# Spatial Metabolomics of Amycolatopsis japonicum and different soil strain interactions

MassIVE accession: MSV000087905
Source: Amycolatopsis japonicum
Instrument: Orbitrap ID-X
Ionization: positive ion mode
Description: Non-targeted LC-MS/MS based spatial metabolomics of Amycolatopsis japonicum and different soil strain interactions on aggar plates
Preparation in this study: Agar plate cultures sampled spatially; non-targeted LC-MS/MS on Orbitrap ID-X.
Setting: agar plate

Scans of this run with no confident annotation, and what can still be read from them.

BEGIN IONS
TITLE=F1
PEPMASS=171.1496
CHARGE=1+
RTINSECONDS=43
100.076 100 C5H10NO+ (loss of C4H9N)
72.045 64 C3H6NO+ (loss of C6H13N)
89.071 21 C3H9N2O+ (loss of C6H10)
55.054 20 C4H7+ (loss of C5H12N2O)
171.151 10 C9H19N2O+ precursor
86.097 7 C5H12N+ (loss of C4H7NO)
83.086 6 C6H11+ (loss of C3H8N2O)
58.065 5 C3H8N+ (loss of C6H11NO)
84.081 5 C5H10N+ (loss of C4H9NO)
72.081 5 C4H10N+ (loss of C5H9NO)
57.070 5 C4H9+ (loss of C5H10N2O)
86.060 5 C4H8NO+ (loss of C5H11N)
68.050 4 C4H6N+ (loss of C5H13NO)
56.050 4 C3H6N+ (loss of C6H13NO)
END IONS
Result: C9H19N2O+; most likely C9H18N2O as [M+H]+. No structure assigned. Estimated probability 0.84.

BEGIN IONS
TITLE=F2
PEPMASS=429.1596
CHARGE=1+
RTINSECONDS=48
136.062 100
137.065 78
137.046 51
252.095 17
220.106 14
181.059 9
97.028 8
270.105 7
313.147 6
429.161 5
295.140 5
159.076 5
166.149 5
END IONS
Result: Composition C15H26N4NaO9+; not identified further. This ion alone may not settle the call.

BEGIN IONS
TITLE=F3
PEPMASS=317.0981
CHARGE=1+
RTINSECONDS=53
84.081 100 C5H10N+
114.055 88 C5H8NO2+
142.050 83 C6H8NO3+ (loss of C6H9NO5)
84.044 59 C4H6NO+
126.091 53 C7H12NO+ (loss of C5H5NO7)
70.065 17 C4H8N+
170.045 8 C7H8NO4+ (loss of C5H9NO4)
68.049 8 C4H6N+
130.050 8 C5H8NO3+ (loss of C7H9NO5)
128.070 6 C6H10NO2+ (loss of C6H7NO6)
160.061 6 C6H10NO4+ (loss of C6H7NO4)
129.102 5 C6H13N2O+ (loss of C6H4O7)
102.055 5 C4H8NO2+
100.076 5 C5H10NO+
END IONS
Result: C12H17N2O8+; most likely C12H16N2O8 as [M+H]+. No structure assigned. Likely class: Carboxylic acids and derivatives. Estimated probability 0.89.
Candidates for C12H16N2O8 [M+H]+, with the chance of each: O=C(O)CCC(NC(=O)CN1C(=O)CCC1C(=O)O)C(=O)O (in silico): 16% | O=C(O)CCC(NC(=O)C1CCC(=O)N1CC(=O)O)C(=O)O (in silico): 4% | none of these: 80%

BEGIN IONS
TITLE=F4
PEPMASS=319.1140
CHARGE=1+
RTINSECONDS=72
130.051 100 C5H8NO3+ (loss of C7H11NO5)
84.045 59 C4H6NO+
102.055 21 C4H8NO2+
148.061 14
168.067 12
160.061 8
100.040 8 C4H6NO2+
214.073 6
114.056 4 C5H8NO2+
196.062 4
142.051 3
172.062 2
END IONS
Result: C12H19N2O8+; most likely C12H18N2O8 as [M+H]+. No structure assigned. A better scan would help confirm this. Estimated probability 0.92.
Candidates for C12H18N2O8 [M+H]+, with the chance of each: CC(=O)NC(CCC(=O)NC(CCC(=O)O)C(=O)O)C(=O)O (in silico): 14% | CC(=O)NC(CCC(=O)O)C(=O)NC(CCC(=O)O)C(=O)O: 6% | none of these: 80%

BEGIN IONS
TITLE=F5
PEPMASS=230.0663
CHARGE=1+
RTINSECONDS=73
70.065 100 C4H8N+ (loss of C5H4O6)
90.055 17 C3H8NO2+ (loss of C6H4O4)
184.109 16
115.087 16
71.049 12 C4H7O+ (loss of C5H5NO5)
159.076 11
138.055 10 C7H8NO2+ (loss of C2H4O4)
113.071 10
84.044 9 C4H6NO+ (loss of C5H6O5)
141.066 7
139.087 7
97.076 6
96.081 4
95.060 4
END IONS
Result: Composition C9H12NO6+; not identified further. A better scan would help confirm this. Estimated probability 0.98.
Candidates, with the chance of each: N(2)-Succinylglutamate, O=C(O)CCC(=O)NC(CCC(=O)O)C(=O)O as [M+H-H2O]+: 44% | 2-(2,5-dioxopyrrolidin-1-yl)pentanedioic acid, O=C(O)CCC(C(=O)O)N1C(=O)CCC1=O as [M+H]+: 4% | none of these: 52%

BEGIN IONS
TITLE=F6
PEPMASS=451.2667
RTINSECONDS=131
209.140 100 C10H17N4O+
237.135 73 C11H17N4O2+
110.071 35 C5H8N3+
215.140 30 C10H19N2O3+
164.118 23 C9H14N3+
135.100 20
134.096 20 C9H12N+
70.065 17 C4H8N+
329.169 6
192.114 6
102.043 4
END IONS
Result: Tentative composition C21H35N6O5+. Estimated probability 0.63.
Candidates for C21H34N6O5 [M+H]+, with the chance of each: CC=C(NC(=O)C(NC(=O)C(N)Cc1cnc[nH]1)C(C)C)C(=O)NC(C(=O)O)C(C)CC (in silico): 7% | CC(C)C(NC(=O)C1CCCN1C(=O)C(NC(=O)C(N)Cc1cnc[nH]1)C(C)C)C(=O)O (in silico): 3% | CC(C)C(NC(=O)C(N)Cc1cnc[nH]1)C(=O)NC(C(=O)N1CCCC1C(=O)O)C(C)C (in silico): 3% | none of these: 87%

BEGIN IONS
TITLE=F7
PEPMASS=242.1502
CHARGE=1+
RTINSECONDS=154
86.097 100 C5H12N+ (loss of C6H8N2O3)
84.045 57 C4H6NO+ (loss of C7H14N2O2)
197.130 19
225.125 7
129.066 6 C5H9N2O2+ (loss of C6H11NO)
110.034 3
END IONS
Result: [M+H]+ of C11H19N3O3; a weak lead is CC(C)CC1NC(=O)C(CCC(N)=O)NC1=O or something close to it. Estimated probability 0.63.
Candidates for C11H19N3O3 [M+H]+, with the chance of each: CC(C)CC1NC(=O)C(CCC(N)=O)NC1=O: 63% | none of these: 37%

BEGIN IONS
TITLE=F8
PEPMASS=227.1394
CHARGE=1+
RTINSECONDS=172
86.096 100 C5H12N+ (loss of C6H7NO3)
86.060 62 C4H8NO+ (loss of C7H11NO2)
68.049 36 C4H6N+ (loss of C7H13NO3)
114.055 25 C5H8NO2+ (loss of C6H11NO)
227.139 16 C11H19N2O3+ precursor
55.934 16
70.065 12 C4H8N+ (loss of C7H11NO3)
149.107 9 C9H13N2+ (loss of C2H6O3)
153.138 9 C9H17N2+ (loss of C2H2O3)
100.112 7 C6H14N+ (loss of C5H5NO3)
163.123 7 C10H15N2+ (loss of CH2O2 + H2O)
137.107 6 C8H13N2+ (loss of C3H6O3)
55.054 6 C4H7+ (loss of C7H12N2O3)
142.979 6
END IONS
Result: [M+H]+ of C11H18N2O3; a weak lead is cyclo(L-Leu-L-4-Hyp), CC(C)CC1NC(=O)C2CC(O)CN2C1=O or something close to it. Estimated probability 0.69.
Candidates for C11H18N2O3 [M+H]+, with the chance of each: cyclo(L-Leu-L-4-Hyp), CC(C)CC1NC(=O)C2CC(O)CN2C1=O: 41% | CC(C)CC1NC(=O)C2C(O)CCN2C1=O: 26% | CCC(C)C1NC(=O)C2C(O)CCN2C1=O: 5% | CCC(C)C1NC(=O)C2CCC(O)N2C1=O: 4% | CC(C)CC1N=C(O)C2CCC(O)N2C1=O: 3% | none of these: 21%
